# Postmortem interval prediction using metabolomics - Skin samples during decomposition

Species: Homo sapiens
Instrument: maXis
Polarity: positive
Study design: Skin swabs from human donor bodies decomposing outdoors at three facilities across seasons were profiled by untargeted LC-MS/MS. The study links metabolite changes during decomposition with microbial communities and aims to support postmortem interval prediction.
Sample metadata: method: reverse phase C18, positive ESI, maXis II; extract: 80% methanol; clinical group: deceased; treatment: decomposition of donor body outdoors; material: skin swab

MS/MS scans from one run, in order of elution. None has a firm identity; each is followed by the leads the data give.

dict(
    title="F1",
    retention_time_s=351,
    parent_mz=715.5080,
    ions=[(279.228, 529, "C13H31N2O4+"), (295.223, 572, "C13H31N2O5+"), (337.097, 999), (338.100, 709), (341.315, 525, "C20H41N2O2+"), (341.351, 756, "C21H45N2O+"), (342.344, 444), (358.240, 512, "C22H32NO3+"), (380.226, 482), (391.222, 461, "C21H31N2O5+"), (403.166, 435), (403.224, 440, "C15H35N2O10+"), (713.536, 751), (715.514, 491, "C38H71N2O10+ (precursor)")]
)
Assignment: Best ion formula, uncertain: C38H71N2O10+. This ion alone may not settle the call.

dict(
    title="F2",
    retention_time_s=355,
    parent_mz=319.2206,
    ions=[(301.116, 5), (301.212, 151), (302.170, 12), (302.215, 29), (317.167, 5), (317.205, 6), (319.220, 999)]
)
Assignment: Mass differences fit H2O to 301.212. Ranked ion formulas (unconfirmed): C15H31N2O5+, score 0.70. If right, neutral C15H30N2O5, [M+H]+.

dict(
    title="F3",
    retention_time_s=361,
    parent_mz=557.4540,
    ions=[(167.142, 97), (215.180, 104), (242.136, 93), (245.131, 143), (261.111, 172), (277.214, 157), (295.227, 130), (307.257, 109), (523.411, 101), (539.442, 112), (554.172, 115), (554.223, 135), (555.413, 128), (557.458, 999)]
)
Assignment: Best ion formula, uncertain: C36H61O4+. A better scan would help confirm this.
